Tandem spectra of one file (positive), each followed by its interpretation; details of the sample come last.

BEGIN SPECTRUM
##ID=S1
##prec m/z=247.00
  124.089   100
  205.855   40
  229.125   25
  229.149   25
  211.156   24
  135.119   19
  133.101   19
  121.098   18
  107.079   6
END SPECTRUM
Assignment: Reads as inorganic or metal-containing ion. A better scan would help confirm this. Estimated probability 0.78. Retention 16.9 min.

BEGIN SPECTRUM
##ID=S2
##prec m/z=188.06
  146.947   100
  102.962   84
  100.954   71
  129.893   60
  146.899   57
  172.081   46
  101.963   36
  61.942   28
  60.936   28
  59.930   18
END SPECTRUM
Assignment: Reads as inorganic or metal-containing ion. A better scan would help confirm this. Estimated probability 0.78. Retention 17.0 min.

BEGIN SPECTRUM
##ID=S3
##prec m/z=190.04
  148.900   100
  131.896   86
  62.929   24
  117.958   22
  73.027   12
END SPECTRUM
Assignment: Reads as inorganic or metal-containing ion. A better scan would help confirm this. Estimated probability 0.78. Retention 17.0 min.

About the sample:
Sample origin: Mus musculus
Acquired on: ABI Sciex 5600 TripleTOF
Preparation in this study: Serum extracted with 4 volumes cold methanol with deuterated internal standards, dried, redissolved in 10% acetonitrile; reversed-phase UPLC BEH C18, ABI Sciex 5600 TripleTOF.
Study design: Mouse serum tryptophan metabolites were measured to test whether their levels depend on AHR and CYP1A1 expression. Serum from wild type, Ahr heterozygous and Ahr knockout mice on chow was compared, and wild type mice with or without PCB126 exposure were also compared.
Genotype: wild type
Treatment: PCB126
Material: serum
Run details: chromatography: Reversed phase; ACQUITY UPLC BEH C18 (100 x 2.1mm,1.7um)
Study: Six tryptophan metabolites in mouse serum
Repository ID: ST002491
